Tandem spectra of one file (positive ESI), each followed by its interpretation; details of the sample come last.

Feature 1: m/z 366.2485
Large (above 30% of base peak): [99.045 [C5H7O2+]]
Medium (10-30%): [133.064 [C9H9O+]]
Small (below 10%): [45.035 / 55.021 / 57.072 / 89.057 / 101.095 [C6H13O+] / 105.070 / 107.047 / 181.077 / 247.890 / 320.220 / 349.219]
ID: [M+NH4]+ of C17H32O7; best candidate, uncertain: C=CC(=O)OCCOCCOCCOCCOCCOCCCC. Likely class: Carboxylic acids and derivatives. (p = 0.60). Retention 4.9 min.
Candidates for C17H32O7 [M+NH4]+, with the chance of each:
- C=CC(=O)OCCOCCOCCOCCOCCOCCCC (0.60)
- not listed (0.40)

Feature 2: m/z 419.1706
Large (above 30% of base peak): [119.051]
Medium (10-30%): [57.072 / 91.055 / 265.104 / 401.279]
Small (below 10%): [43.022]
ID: Tentative composition C22H27O8+. This ion alone may not settle the call. Much of the strong signal is not assigned to this ion. Retention 4.9 min.

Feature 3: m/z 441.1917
Large (above 30% of base peak): [137.059 [C8H9O2+] / 339.122 [C20H19O5+]]
Medium (10-30%): [189.052 / 203.069 [C12H11O3+] / 215.068 / 279.099 / 307.096 [C19H15O4+] / 311.130 [C19H19O4+] / 321.111 [C20H17O4+]]
Small (below 10%): [145.096 / 175.074 [C11H11O2+] / 187.077 [C12H11O2+] / 219.078 / 247.079 / 249.088 / 261.093 [C18H13O2+] / 270.093 / 289.083 / 292.101 / 296.095 / 324.098 / 357.131 [C20H21O6+ loss of C5H8O]]
ID: [M+H]+ of C25H28O7, probably COc1cc(C2Oc3c(OC)cc(C=CC=O)cc3C2COC(=O)CC(C)C)ccc1O. (p = 0.70). Retention 4.9 min.
Candidates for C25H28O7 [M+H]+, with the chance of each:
- COc1cc(C2Oc3c(OC)cc(C=CC=O)cc3C2COC(=O)CC(C)C)ccc1O (0.70)
- not listed (0.30)

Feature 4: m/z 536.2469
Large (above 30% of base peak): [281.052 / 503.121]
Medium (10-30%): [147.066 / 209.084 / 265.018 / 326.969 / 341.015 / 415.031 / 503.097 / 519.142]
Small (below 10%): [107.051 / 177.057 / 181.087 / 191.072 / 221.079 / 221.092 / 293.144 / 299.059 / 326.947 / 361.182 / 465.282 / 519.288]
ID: Likely siloxane background ion. (p = 0.95). Retention 4.9 min.

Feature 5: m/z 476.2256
Large (above 30% of base peak): [137.059 [C8H9O2+] / 147.046 [C9H7O2+] / 161.060 [C10H9O2+] / 179.072 [C10H11O3+] / 307.091 / 321.110 [C20H17O4+] / 339.119 / 441.194]
Medium (10-30%): [215.068 [C11H12NaO3+] / 289.078 / 441.174]
Small (below 10%): [89.062 / 131.050 [C9H7O+] / 133.069 / 146.035 / 151.039 [C8H7O3+] / 177.058 / 247.068 / 279.105 / 306.103]
ID: Tentative composition C23H35NNaO8+. This ion alone may not settle the call. (p = 0.70). Retention 4.9 min.

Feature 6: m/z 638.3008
Large (above 30% of base peak): [69.035 / 155.072 / 173.080 [C8H13O4+] / 241.110 / 259.118 [C12H19O6+] / 277.137 / 345.150 [C23H21O3+] / 363.174 / 431.193 [C20H31O10+] / 535.241 [C24H39O13+] / 621.279 [C28H45O15+ loss of NH3] / 638.296 [precursor]]
Medium (10-30%): [327.141 [C23H19O2+] / 431.168 / 449.190 / 449.208 / 517.220 / 603.294 / 621.312]
Small (below 10%): [383.153 [C15H27O11+]]
ID: Composition C28H48NO15+; not identified further. A better scan would help confirm this. (p = 0.96). Retention 5.0 min.

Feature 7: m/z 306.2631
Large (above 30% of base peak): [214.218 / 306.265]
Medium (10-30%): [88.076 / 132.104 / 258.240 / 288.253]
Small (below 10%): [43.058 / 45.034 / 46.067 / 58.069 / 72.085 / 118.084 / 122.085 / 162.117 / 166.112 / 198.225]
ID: Precursor loses H2O to 288.253. By mass alone: 88.076 C4H10NO+. Retention 5.0 min.

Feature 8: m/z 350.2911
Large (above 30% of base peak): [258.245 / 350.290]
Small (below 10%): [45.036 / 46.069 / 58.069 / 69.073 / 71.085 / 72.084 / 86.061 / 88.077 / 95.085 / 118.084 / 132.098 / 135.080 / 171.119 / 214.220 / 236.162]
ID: Candidate ion formulas, none certain: C18H40NO5+ (47% of fragment height). By mass alone: 88.077 C4H10NO+, 86.061 C4H8NO+. Retention 5.0 min.

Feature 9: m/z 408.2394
Large (above 30% of base peak): [107.049 [C7H7O+] / 181.086 [C10H13O3+]]
Medium (10-30%): [349.166 [C19H25O6+ loss of C3H9N]]
Small (below 10%): [80.050 / 133.061 / 133.069 / 163.076 / 223.126]
ID: Tentative composition C22H34NO6+. (p = 0.85). Retention 5.0 min.

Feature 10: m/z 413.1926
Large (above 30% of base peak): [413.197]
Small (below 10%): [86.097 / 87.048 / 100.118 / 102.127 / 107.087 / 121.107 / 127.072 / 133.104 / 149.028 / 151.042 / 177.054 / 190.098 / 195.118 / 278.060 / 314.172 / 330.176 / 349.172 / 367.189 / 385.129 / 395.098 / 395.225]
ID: Precursor loses CH2O2 to 367.189. By mass alone: 107.087 C8H11+, 102.127 C6H16N+, 86.097 C5H12N+. Retention 5.0 min.

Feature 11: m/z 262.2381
Large (above 30% of base peak): [88.077 [C4H10NO+] / 214.217 [C13H28NO+ loss of CH4O2] / 262.238 [precursor]]
Small (below 10%): [43.058 / 44.053 / 56.052 / 57.072 / 58.067 / 74.062 / 118.087 [C5H12NO2+] / 122.082 [C4H12NO3+] / 130.979 / 244.225]
ID: Tentatively N,N-bis(2-hydroxyethyl)decan-1-amine oxide, CCCCCCCCCC[N+]([O-])(CCO)CCO or a related isomer (C14H31NO3, [M+H]+). (p = 0.63). Retention 5.0 min.
Candidates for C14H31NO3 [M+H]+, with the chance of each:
- N,N-bis(2-hydroxyethyl)decan-1-amine oxide, CCCCCCCCCC[N+]([O-])(CCO)CCO (0.63)
- not listed (0.37)

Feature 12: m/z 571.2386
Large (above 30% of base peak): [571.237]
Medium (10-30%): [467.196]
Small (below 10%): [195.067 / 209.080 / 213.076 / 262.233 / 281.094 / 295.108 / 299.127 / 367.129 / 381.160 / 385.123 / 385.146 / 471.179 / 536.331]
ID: Composition C25H40NaO13+; not identified further. A better scan would help confirm this. Retention 5.1 min.

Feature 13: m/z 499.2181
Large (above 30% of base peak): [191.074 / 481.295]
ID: Tentative composition C22H36NaO11+. This ion alone may not settle the call. Retention 5.1 min.

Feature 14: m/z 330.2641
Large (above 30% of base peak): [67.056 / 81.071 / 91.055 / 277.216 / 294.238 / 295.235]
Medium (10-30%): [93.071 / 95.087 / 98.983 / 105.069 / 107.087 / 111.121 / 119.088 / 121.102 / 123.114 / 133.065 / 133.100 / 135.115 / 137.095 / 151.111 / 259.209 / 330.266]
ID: Composition C18H36NO4+; not identified further. Retention 5.1 min.

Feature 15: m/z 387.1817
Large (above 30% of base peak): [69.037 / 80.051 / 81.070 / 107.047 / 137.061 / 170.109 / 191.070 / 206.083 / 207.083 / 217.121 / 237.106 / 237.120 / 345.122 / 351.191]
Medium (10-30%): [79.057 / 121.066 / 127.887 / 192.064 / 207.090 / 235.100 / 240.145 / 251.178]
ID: Composition C22H27O6+; not identified further. A better scan would help confirm this. Retention 5.1 min.

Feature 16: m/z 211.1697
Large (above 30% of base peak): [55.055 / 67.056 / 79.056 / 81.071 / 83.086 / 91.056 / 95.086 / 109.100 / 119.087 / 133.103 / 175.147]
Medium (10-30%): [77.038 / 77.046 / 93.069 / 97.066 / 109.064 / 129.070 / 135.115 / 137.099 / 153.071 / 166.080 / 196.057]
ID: Composition C13H23O2+; not identified further. Retention 5.1 min.

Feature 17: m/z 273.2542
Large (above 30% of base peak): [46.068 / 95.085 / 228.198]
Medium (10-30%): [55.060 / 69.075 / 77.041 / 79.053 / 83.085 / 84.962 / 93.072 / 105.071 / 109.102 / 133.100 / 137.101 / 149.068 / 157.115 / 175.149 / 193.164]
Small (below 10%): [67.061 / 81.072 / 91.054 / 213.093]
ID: Precursor loses C2H7N to 228.198. By mass alone: 109.102 C8H13+, 83.085 C6H11+. Retention 5.1 min.

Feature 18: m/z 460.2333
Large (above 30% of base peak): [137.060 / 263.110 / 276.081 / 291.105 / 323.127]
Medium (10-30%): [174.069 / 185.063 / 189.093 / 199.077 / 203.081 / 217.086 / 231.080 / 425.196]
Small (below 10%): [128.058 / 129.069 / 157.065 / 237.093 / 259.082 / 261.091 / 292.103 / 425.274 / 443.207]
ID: Likely formula C25H30O7 ([M+NH4]+, ion C25H34NO7+). Retention 5.1 min.

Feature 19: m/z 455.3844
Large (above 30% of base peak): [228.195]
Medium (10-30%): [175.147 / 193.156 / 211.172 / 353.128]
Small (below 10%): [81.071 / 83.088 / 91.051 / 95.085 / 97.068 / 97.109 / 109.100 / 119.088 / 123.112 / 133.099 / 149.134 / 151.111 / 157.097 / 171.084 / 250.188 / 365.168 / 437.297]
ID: Possibly a dimer of the ion at 228.195. Candidate ion formulas, none certain: C26H51N2O4+ (47% of fragment height). By mass alone: 81.071 C6H9+. Retention 5.1 min.

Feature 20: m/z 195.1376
Large (above 30% of base peak): [67.054 [C5H7+] / 77.039 [C6H5+] / 81.071 [C6H9+] / 88.936 / 116.969]
Medium (10-30%): [41.042 / 91.054 [C7H7+] / 93.069 [C7H9+] / 114.955]
Small (below 10%): [105.070 [C8H9+ loss of C4H10O2] / 107.086 [C8H11+ loss of C4H8O2]]
ID: Likely formula C12H18O2 ([M+H]+, ion C12H19O2+). (p = 0.79). Retention 5.1 min.

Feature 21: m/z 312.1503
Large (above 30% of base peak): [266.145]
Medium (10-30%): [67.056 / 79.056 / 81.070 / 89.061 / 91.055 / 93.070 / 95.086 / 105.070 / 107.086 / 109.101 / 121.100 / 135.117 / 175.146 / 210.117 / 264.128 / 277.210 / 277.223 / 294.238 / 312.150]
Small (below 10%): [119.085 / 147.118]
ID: Precursor loses CH2O2 to 266.145. By mass alone: 147.118 C11H15+, 107.086 C8H11+, 105.070 C8H9+, 95.086 C7H11+, 93.070 C7H9+, 91.055 C7H7+, 89.061 C4H9O2+, 81.070 C6H9+, 67.056 C5H7+. Retention 5.2 min.

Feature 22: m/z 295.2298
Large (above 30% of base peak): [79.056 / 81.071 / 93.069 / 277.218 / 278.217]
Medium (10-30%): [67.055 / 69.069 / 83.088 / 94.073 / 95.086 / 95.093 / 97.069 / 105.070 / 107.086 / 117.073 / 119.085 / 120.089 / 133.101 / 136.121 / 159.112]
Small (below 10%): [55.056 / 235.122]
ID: By mass alone: 95.086 C7H11+, 81.071 C6H9+, 69.069 C5H9+, 67.055 C5H7+. Retention 5.2 min.

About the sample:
Mass spectrometer: TripleTOF 5600
Run type: pooled QC
Method: positive mode, TripleTOF 5600
Study: Nitrogen deposition soil samples
MassIVE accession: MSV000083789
